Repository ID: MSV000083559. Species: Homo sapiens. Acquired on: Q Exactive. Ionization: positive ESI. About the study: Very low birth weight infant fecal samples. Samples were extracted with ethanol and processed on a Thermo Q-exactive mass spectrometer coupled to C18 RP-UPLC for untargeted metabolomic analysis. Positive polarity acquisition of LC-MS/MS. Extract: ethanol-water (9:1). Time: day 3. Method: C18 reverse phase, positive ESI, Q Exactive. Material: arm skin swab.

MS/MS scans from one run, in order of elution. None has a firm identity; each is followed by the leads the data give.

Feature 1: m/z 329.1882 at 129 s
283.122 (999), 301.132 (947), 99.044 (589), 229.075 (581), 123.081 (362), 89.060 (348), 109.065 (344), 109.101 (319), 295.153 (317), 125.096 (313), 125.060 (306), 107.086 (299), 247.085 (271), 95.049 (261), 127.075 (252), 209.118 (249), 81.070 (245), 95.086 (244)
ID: Low-mass fragments fit 109.101 C8H13+, 107.086 C8H11+, 95.086 C7H11+, 89.060 C4H9O2+, 81.070 C6H9+. Often a marker: 89.060 (polyethylene glycol unit); isomers are possible.

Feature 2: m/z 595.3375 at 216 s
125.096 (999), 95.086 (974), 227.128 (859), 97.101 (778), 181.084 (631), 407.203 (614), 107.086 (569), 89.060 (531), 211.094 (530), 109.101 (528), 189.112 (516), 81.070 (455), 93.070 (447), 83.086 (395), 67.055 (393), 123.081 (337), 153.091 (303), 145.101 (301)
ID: Low-mass fragments fit 145.101 C11H13+, 109.101 C8H13+, 107.086 C8H11+, 97.101 C7H13+, 95.086 C7H11+, 93.070 C7H9+, 89.060 C4H9O2+, 83.086 C6H11+, 81.070 C6H9+, 67.055 C5H7+. Often a marker: 89.060 (polyethylene glycol unit); isomers are possible.

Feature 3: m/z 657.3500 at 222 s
59.050 (999, C3H7O+), 117.091 (273, C6H13O2+), 227.128 (263, C12H19O4+), 125.096 (208, C8H13O+), 107.086 (134, C8H11+), 95.086 (125, C7H11+), 97.101 (118, C7H13+), 93.070 (113, C7H9+), 123.081 (110, C8H11O+), 81.070 (105, C6H9+), 89.060 (104, C4H9O2+), 133.101 (101, C10H13+), 189.112 (99, C9H17O4+), 57.034 (97, C3H5O+), 153.091 (94, C9H13O2+), 99.044 (93, C5H7O2+), 109.101 (90, C8H13+), 121.101 (89, C9H13+)
ID: Ion formula probably C31H54NaO13+. Another ion of the same compound would help confirm this. Estimated probability 0.69.

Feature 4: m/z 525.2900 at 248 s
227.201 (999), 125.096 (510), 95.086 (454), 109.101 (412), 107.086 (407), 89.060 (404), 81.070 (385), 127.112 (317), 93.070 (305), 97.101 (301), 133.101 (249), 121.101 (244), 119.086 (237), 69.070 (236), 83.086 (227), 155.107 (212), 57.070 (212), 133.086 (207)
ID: Low-mass fragments fit 133.101 C10H13+, 121.101 C9H13+, 119.086 C9H11+, 109.101 C8H13+, 107.086 C8H11+, 97.101 C7H13+, 95.086 C7H11+, 93.070 C7H9+, 89.060 C4H9O2+, 83.086 C6H11+, 81.070 C6H9+, 69.070 C5H9+, 57.070 C4H9+. Often a marker: 89.060 (polyethylene glycol unit); isomers are possible. Candidate ion formulas, none certain: C24H45O12+ (100% of fragment height).

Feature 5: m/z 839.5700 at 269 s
839.570 (999, precursor), 89.060 (636, C4H9O2+), 133.086 (329, C6H13O3+), 57.070 (257, C4H9+), 71.086 (225, C5H11+), 85.101 (196, C6H13+), 87.044 (157, C4H7O2+), 125.096 (75, C8H13O+), 134.089 (69), 90.063 (66), 135.091 (58), 111.080 (48, C7H11O+), 177.113 (44, C8H17O4+), 135.081 (43, C9H11O+), 97.101 (42, C7H13+), 73.065 (40, C4H9O+), 93.070 (39, C7H9+), 131.070 (37, C6H11O3+)
ID: Ion formula probably C41H84NaO15+. Another ion of the same compound would help confirm this. Estimated probability 0.62.

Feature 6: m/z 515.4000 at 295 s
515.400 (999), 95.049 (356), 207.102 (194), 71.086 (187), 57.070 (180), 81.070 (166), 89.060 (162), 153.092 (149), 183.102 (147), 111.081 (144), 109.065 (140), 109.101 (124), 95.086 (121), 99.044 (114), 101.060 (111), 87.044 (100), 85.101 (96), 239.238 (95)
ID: Low-mass fragments fit 109.101 C8H13+, 95.086 C7H11+, 89.060 C4H9O2+, 87.044 C4H7O2+, 85.101 C6H13+, 81.070 C6H9+, 71.086 C5H11+, 57.070 C4H9+. Often a marker: 89.060 (polyethylene glycol unit); isomers are possible.

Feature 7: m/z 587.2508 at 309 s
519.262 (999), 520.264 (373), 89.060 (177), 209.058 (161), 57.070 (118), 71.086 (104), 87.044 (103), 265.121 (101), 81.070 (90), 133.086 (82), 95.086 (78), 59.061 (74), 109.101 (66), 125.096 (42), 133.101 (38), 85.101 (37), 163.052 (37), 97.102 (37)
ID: Low-mass fragments fit 109.101 C8H13+, 95.086 C7H11+, 89.060 C4H9O2+, 87.044 C4H7O2+, 81.070 C6H9+, 71.086 C5H11+, 59.061 C2H7N2+, 57.070 C4H9+. Often a marker: 89.060 (polyethylene glycol unit); isomers are possible.

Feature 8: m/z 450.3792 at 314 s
283.263 (999), 89.060 (342), 71.086 (241, C5H11+), 57.070 (201, C4H9+), 95.086 (186, C7H11+), 284.267 (185), 133.086 (178), 141.128 (148, C9H17O+), 87.044 (138, C4H7O2+), 85.102 (111, C6H13+), 81.070 (98, C6H9+), 109.102 (96, C8H13+), 69.070 (91, C5H9+), 83.086 (49, C6H11+), 123.117 (48, C9H15+), 121.065 (46, C8H9O+), 101.060 (46, C5H9O2+), 67.055 (42, C5H7+)
ID: Ion C24H52NO6+, likely [M+NH4]+ of C24H48O6; structure open. A better scan would help confirm this. Estimated probability 0.82.
Ranked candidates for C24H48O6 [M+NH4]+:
0.43 3-(2,3-Dihydroxypropoxy)-2-hydroxypropyl stearate, CCCCCCCCCCCCCCCCCC(=O)OCC(O)COCC(O)CO
0.08 CCCCCCCCCCCCCCCCCC(=O)OC(CO)COCC(O)CO
0.04 CC(C)CCCCCCCCCCCCCCC(=O)OCC(O)COCC(O)CO
0.03 [2-(2,3-dihydroxypropoxy)-3-hydroxypropyl] octadecanoate, CCCCCCCCCCCCCCCCCC(=O)OCC(CO)OCC(O)CO
0.42 not listed

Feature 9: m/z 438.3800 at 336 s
111.081 (999, C7H11O+), 89.060 (872), 95.049 (551, C6H7O+), 133.086 (545), 71.086 (450, C5H11+), 135.081 (400, C9H11O+), 153.092 (377, C9H13O2+), 57.070 (322, C4H9+), 239.149 (313, C10H23O6+), 95.086 (256, C7H11+), 93.070 (242, C7H9+), 85.101 (239, C6H13+), 421.353 (184, C23H49O6+ (loss of NH3)), 81.070 (164, C6H9+), 109.101 (135, C8H13+), 123.117 (129, C9H15+), 112.084 (123), 69.070 (84, C5H9+)
ID: Ion C23H52NO6+, likely [M+NH4]+ of C23H48O6; structure open. Likely class: Organooxygen compounds. A better scan would help confirm this. Estimated probability 0.91.
Ranked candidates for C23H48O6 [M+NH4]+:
0.30 2-[2-[2-[2-(2-tridecoxyethoxy)ethoxy]ethoxy]ethoxy]ethanol, CCCCCCCCCCCCCOCCOCCOCCOCCOCCO
0.70 not listed

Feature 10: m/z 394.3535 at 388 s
89.060 (999), 195.123 (598, C8H19O5+), 90.977 (508), 71.086 (454, C5H11+), 57.070 (450, C4H9+), 133.086 (373), 85.101 (335, C6H13+), 377.330 (301), 172.116 (269), 116.053 (150), 158.964 (125), 253.317 (82), 191.031 (81), 347.267 (81), 52.050 (67), 54.995 (63), 73.104 (58), 65.911 (57)
ID: Ion formula probably C21H48NO5+. This spectrum alone may not be enough to confirm it. Estimated probability 0.71.
Ranked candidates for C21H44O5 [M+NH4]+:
0.10 2-[2-[2-(2-tridecoxyethoxy)ethoxy]ethoxy]ethanol, CCCCCCCCCCCCCOCCOCCOCCOCCO
0.90 not listed

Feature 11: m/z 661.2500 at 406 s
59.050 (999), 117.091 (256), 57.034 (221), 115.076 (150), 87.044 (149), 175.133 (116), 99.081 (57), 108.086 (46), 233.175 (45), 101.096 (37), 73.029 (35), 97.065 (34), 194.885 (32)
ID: Low-mass fragments fit 87.044 C4H7O2+, 59.050 C3H7O+, 57.034 C3H5O+. Candidate ion formulas, none certain: C33H41O14+ (85% of fragment height).

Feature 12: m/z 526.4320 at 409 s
89.060 (999), 133.086 (524), 57.070 (411, C4H9+), 71.086 (367, C5H11+), 85.101 (115, C6H13+), 90.977 (101), 327.197 (95), 82.920 (79), 223.079 (77), 242.195 (74), 127.979 (71)
ID: [M+NH4]+ of C27H56O8; a weak lead is CCCCCCCCCCCCCOCCOCCOCCOCCOCCOCCOCCO or something close to it. Likely class: Organooxygen compounds. Estimated probability 0.69.
Ranked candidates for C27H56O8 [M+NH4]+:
0.69 CCCCCCCCCCCCCOCCOCCOCCOCCOCCOCCOCCO
0.04 CC(C)CCCCCCCCCCOCCOCCOCCOCCOCCOCCOCCO
0.27 not listed

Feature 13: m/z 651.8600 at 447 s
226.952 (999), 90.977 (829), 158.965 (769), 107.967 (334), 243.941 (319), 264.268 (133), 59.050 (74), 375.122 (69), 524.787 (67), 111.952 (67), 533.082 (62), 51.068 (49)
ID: Reads as inorganic or metal-containing ion. Estimated probability 0.80.

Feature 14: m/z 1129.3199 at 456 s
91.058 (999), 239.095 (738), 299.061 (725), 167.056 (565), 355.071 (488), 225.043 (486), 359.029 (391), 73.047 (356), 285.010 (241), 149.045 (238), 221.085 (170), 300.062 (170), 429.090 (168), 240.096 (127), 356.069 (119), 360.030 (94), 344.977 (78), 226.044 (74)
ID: Reads as siloxane background ion. Estimated probability 0.95.
